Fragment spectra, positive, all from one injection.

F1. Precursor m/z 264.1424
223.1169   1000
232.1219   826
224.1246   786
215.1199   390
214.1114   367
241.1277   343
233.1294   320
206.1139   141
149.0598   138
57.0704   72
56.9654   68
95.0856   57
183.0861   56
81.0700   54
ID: Low-mass fragments fit 95.0856 C7H11+, 81.0700 C6H9+, 57.0704 C4H9+. Observed at 4.2 min.

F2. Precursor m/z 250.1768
250.1775   1000 "C13H25NNaO2+ (precursor)"
59.0496   215 "C3H7O+"
95.0855   40 "C7H11+"
109.1011   34 "C8H13+"
134.0325   33
81.0699   33 "C6H9+"
57.0704   28 "C4H9+"
67.0546   16 "C5H7+"
149.0596   16
233.1159   15
135.1164   11 "C10H15+"
117.0910   11 "C6H13O2+"
101.0596   10 "C5H9O2+"
205.1220   10
ID: Tentatively 13-aminotridec-8-enoic acid, NCCCCC=CCCCCCCC(=O)O or a related isomer (C13H25NO2, [M+Na]+). Class: Fatty Acyls. This ion alone may not settle the call. Observed at 4.1 min.

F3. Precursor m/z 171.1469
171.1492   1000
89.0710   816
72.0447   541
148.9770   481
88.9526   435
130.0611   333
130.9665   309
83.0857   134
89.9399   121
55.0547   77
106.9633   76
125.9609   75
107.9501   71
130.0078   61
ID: No confident match or formula. Observed at 4.2 min.

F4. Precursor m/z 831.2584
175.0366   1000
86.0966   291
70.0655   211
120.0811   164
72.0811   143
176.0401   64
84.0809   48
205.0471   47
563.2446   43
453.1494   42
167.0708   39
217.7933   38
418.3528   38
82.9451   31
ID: Low-mass fragments fit 120.0811 C8H10N+, 86.0966 C5H12N+, 72.0811 C4H10N+, 70.0655 C4H8N+. Observed at 3.8 min.

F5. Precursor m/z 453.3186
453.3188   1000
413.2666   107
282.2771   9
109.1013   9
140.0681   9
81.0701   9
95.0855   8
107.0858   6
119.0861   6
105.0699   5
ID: The ion is C24H46NaO6+. This ion alone may not settle the call. Observed at 4.5 min.

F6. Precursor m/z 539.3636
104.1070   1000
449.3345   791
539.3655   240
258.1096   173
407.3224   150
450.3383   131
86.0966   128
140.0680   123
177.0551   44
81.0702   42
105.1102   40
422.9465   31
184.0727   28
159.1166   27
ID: Mass differences fit C5H8O4 to 407.3224. Low-mass fragments fit 104.1070 C5H14NO+, 86.0966 C5H12N+. Observed at 4.2 min.

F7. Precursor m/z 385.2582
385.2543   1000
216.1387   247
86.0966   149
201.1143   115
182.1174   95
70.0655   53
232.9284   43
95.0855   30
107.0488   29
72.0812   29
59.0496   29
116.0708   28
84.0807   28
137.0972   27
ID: Low-mass fragments fit 137.0972 C9H13O+, 116.0708 C5H10NO2+, 95.0855 C7H11+, 86.0966 C5H12N+, 84.0807 C5H10N+, 72.0812 C4H10N+, 70.0655 C4H8N+, 59.0496 C3H7O+. Ranked ion formulas (unconfirmed): C22H33N4O2+ (score 0.26, explains 87%). Observed at 3.5 min.

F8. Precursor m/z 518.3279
184.0733   1000 "C5H15NO4P+"
104.1070   799 "C5H14NO+"
449.2572   209
86.0965   195 "C5H12N+"
431.2467   153
518.3226   75 "C26H49NO7P+ (precursor)"
229.1436   73 "C12H21O4+"
126.0663   73
124.9999   59 "C2H6O4P+"
450.2604   57
185.0770   54
60.0813   44 "C3H10N+"
500.3114   40
105.1103   39
ID: Likely formula C26H48NO7P ([M+H]+, ion C26H49NO7P+). Class: Glycerophospholipids. Observed at 4.9 min.

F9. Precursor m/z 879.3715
177.0547   1000 "C10H9O3+"
265.1544   191 "C14H21N2O3+"
351.0861   180
291.1335   137 "C15H19N2O4+"
325.1067   125
145.0285   120 "C9H5O2+"
178.0580   82
307.0964   74
72.0811   66 "C4H10N+"
439.1869   63 "C24H27N2O6+"
248.1285   58 "C14H18NO3+"
115.0866   35
326.1100   31
352.0910   30
ID: Ion formula probably C48H55N4O12+. Observed at 3.8 min.

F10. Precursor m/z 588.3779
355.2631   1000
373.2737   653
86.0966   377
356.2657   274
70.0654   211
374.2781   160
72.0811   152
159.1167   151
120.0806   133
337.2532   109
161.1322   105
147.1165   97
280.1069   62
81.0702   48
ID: The ion is C30H54NO10+. Much of the strong signal is not assigned to this ion. Observed at 3.4 min.

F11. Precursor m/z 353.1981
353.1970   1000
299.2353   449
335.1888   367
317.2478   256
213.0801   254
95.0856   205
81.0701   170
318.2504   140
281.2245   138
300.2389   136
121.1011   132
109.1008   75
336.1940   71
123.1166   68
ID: Mass differences fit H2O to 335.1888. Low-mass fragments fit 123.1166 C9H15+, 121.1011 C9H13+, 109.1008 C8H13+, 95.0856 C7H11+, 81.0701 C6H9+. Observed at 4.7 min.

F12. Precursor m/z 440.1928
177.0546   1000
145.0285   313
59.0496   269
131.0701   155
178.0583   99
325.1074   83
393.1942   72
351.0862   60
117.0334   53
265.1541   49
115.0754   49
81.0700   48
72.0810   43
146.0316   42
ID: Low-mass fragments fit 59.0496 C3H7O+. Observed at 3.8 min.

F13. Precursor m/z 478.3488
191.1066   1000 "C12H15O2+"
151.0753   573 "C9H11O2+"
433.2325   233
143.1067   200 "C8H15O2+"
81.0701   159 "C6H9+"
133.1011   143 "C10H13+"
109.1014   142 "C8H13+"
95.0856   135 "C7H11+"
125.0963   128 "C8H13O+"
192.1100   106
97.1012   103 "C7H13+"
83.0857   99 "C6H11+"
69.0702   89 "C5H9+"
107.0853   89 "C8H11+"
ID: Ion formula probably C28H48NO5+. A better scan would help confirm this. Observed at 4.8 min.

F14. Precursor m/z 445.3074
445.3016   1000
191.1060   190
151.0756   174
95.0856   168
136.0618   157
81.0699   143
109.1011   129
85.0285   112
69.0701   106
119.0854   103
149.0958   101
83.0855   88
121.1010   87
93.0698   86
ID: Low-mass fragments fit 121.1010 C9H13+, 119.0854 C9H11+, 109.1011 C8H13+, 95.0856 C7H11+, 93.0698 C7H9+, 85.0285 C4H5O2+, 83.0855 C6H11+, 81.0699 C6H9+, 69.0701 C5H9+. Ranked ion formulas (unconfirmed): C26H41N2O4+ (score 0.14, explains 90%). Observed at 4.9 min.

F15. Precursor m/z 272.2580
272.2581   1000 "C16H34NO2+ (precursor)"
104.0707   258 "C4H10NO2+"
58.0656   153 "C3H8N+"
57.0704   57 "C4H9+"
71.0858   52 "C5H11+"
195.1377   36
230.1420   25
85.1014   16 "C6H13+"
254.2471   15 "C16H32NO+"
109.1012   15 "C8H13+"
227.1275   14
121.1011   14 "C9H13+"
81.0700   13 "C6H9+"
84.9597   12
ID: Likely 2-(Dodecyldimethylammonio)acetate, CCCCCCCCCCCC[N+](C)(C)CC(=O)[O-] or a close isomer (C16H33NO2, [M+H]+). Class: Carboxylic acids and derivatives. Observed at 4.5 min.
Structure candidates for C16H33NO2 [M+H]+, most likely first: 2-(Dodecyldimethylammonio)acetate, CCCCCCCCCCCC[N+](C)(C)CC(=O)[O-], p=80%; none of these, p=20%

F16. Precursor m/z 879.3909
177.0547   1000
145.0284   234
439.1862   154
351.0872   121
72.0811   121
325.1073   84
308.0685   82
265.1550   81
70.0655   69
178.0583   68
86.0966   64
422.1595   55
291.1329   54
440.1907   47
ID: Low-mass fragments fit 86.0966 C5H12N+, 72.0811 C4H10N+, 70.0655 C4H8N+. Observed at 3.9 min.

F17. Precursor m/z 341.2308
341.2299   1000 "C19H33O5+ (precursor)"
313.1068   103
95.0854   70 "C7H11+"
111.0802   68 "C7H11O+"
109.1017   60 "C8H13+"
121.1011   42 "C9H13+"
81.0702   40 "C6H9+"
151.0389   40 "C8H7O3+"
137.0597   34 "C8H9O2+"
123.1166   34 "C9H15+"
107.0855   30 "C8H11+"
80.9476   28
109.0644   27 "C7H9O+"
93.0700   26 "C7H9+"
ID: The ion is C19H33O5+. A better scan would help confirm this. Observed at 3.8 min.

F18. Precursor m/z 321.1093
321.1092   1000 "C18H18NaO4+ (precursor)"
95.0854   208 "C7H11+"
109.1007   168 "C8H13+"
81.0698   157 "C6H9+"
69.0702   82 "C5H9+"
121.1014   79 "C9H13+"
303.2307   77
119.0852   69 "C9H11+"
107.0852   65 "C8H11+"
243.1115   63
162.0547   60
133.1010   52 "C10H13+"
111.0440   51 "C6H7O2+"
304.2344   49
ID: Ion formula probably C18H18NaO4+. Observed at 3.6 min.

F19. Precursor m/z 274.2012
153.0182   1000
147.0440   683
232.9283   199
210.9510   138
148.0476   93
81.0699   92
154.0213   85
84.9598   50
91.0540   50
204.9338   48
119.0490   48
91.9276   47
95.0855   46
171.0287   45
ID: The ion is C14H28NO4+. A better scan would help confirm this. Observed at 3.5 min.

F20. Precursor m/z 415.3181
119.0854   1000 "C9H11+"
415.3207   293 "C27H43O3+ (precursor)"
95.0855   171 "C7H11+"
81.0700   146 "C6H9+"
161.1323   139 "C12H17+"
109.1010   126 "C8H13+"
397.3087   125 "C27H41O2+"
135.1167   116 "C10H15+"
147.1167   106 "C11H15+"
107.0854   104 "C8H11+"
120.0887   101
121.1011   94 "C9H13+"
215.1793   90 "C16H23+"
133.1012   82 "C10H13+"
ID: Ion formula probably C27H43O3+. A better scan would help confirm this. Observed at 4.9 min.

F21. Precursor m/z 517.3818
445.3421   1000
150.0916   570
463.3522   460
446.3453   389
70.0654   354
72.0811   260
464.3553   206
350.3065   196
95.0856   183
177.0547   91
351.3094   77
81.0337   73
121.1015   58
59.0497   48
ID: Mass differences fit 3 H2O to 463.3522. Low-mass fragments fit 121.1015 C9H13+, 95.0856 C7H11+, 72.0811 C4H10N+, 70.0654 C4H8N+. Observed at 4.2 min.

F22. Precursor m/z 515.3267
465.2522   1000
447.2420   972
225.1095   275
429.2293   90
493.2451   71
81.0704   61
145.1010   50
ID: Low-mass fragments fit 145.1010 C11H13+, 81.0704 C6H9+. Observed at 4.4 min.

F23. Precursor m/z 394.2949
96.0443   1000 "C5H6NO+"
394.2961   858 "C23H40NO4+ (precursor)"
81.0699   158 "C6H9+"
95.0856   152 "C7H11+"
109.1012   100 "C8H13+"
69.0702   83 "C5H9+"
67.0546   78 "C5H7+"
175.1118   71 "C12H15O+"
133.1012   65 "C10H13+"
144.1023   63 "C7H14NO2+"
115.0866   62
123.1169   59 "C9H15+"
85.0288   59 "C4H5O2+"
83.0859   59 "C6H11+"
ID: Ion formula probably C23H40NO4+. Observed at 4.9 min.

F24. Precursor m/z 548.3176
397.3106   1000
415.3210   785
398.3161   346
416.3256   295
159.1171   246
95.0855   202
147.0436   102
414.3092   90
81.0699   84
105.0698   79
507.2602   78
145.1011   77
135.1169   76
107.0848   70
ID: Low-mass fragments fit 159.1171 C12H15+, 145.1011 C11H13+, 135.1169 C10H15+, 105.0698 C8H9+, 95.0855 C7H11+, 81.0699 C6H9+. Ranked ion formulas (unconfirmed): C28H47NNaO8+ (score 0.08, explains 96%). Observed at 4.6 min.

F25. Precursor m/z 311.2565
81.0700   1000 "C6H9+"
95.0856   886 "C7H11+"
67.0546   551 "C5H7+"
109.1012   531 "C8H13+"
121.1010   363 "C9H13+"
69.0703   302 "C5H9+"
123.1171   296 "C9H15+"
279.2307   291 "C18H31O2+"
83.0857   289 "C6H11+"
93.0700   262 "C7H9+"
107.0855   223 "C8H11+"
133.1011   207 "C10H13+"
293.2100   207
135.1169   203 "C10H15+"
ID: The ion is C19H35O3+. A better scan would help confirm this. Observed at 4.4 min.

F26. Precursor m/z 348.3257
348.3262   1000 "C23H42NO+ (precursor)"
91.0542   448 "C7H7+"
256.2631   232 "C16H34NO+"
58.0656   159 "C3H8N+"
95.0855   58 "C7H11+"
279.2317   56
81.0701   52 "C6H9+"
109.1010   35 "C8H13+"
67.0546   34 "C5H7+"
257.2665   30
92.0575   25
121.1012   25 "C9H13+"
123.1167   19 "C9H15+"
93.0700   18 "C7H9+"
ID: Likely formula C23H42NO ([M]+, ion C23H42NO+). Class: Benzene and substituted derivatives. Observed at 4.3 min.
Structure candidates for C23H42NO [M]+, most likely first: CCCCCCCCCCCCC(O)C[N+](C)(C)Cc1ccccc1 (in silico), p=8%; CC(O)CCCCCCCCCCCC[N+](C)(C)Cc1ccccc1 (in silico), p=3%; none of these, p=89%

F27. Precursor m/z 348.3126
91.0543   1000 "C7H7+"
256.2631   528 "C16H34NO+"
81.0702   459 "C6H9+"
95.0856   390 "C7H11+"
279.2316   283
58.0656   282
69.0702   236 "C5H9+"
109.1010   193 "C8H13+"
67.0545   177 "C5H7+"
121.1010   177 "C9H13+"
93.0697   149 "C7H9+"
85.1013   130 "C6H13+"
123.1168   102 "C9H15+"
133.1012   85 "C10H13+"
ID: Ion formula probably C19H42NO4+. The call may need more than this one scan. Observed at 4.6 min.

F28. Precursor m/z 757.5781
379.2955   1000 "C22H39N2O3+"
361.2851   802 "C22H37N2O2+"
72.0811   311 "C4H10N+"
344.2584   267 "C22H34NO2+"
380.2988   230
362.2894   163
245.1896   90 "C17H25O+"
273.1848   75 "C18H25O2+"
345.2620   63
290.2109   58 "C18H28NO2+"
147.0804   49 "C10H11O+"
81.0700   47 "C6H9+"
67.0547   45 "C5H7+"
175.0752   45 "C11H11O2+"
ID: Ion formula probably C44H77N4O6+. Observed at 3.9 min.

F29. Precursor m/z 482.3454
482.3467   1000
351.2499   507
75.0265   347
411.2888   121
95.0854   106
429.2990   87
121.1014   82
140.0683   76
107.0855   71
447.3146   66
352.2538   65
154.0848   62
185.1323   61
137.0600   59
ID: Low-mass fragments fit 121.1014 C9H13+, 107.0855 C8H11+, 95.0854 C7H11+. Observed at 4.1 min.

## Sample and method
Sample origin: Mus musculus
Mass spectrometer: Q Exactive
Material: feces
Method: C18 UHPLC, Q Exactive, positive mode
Strain: C57BL/6N
Study: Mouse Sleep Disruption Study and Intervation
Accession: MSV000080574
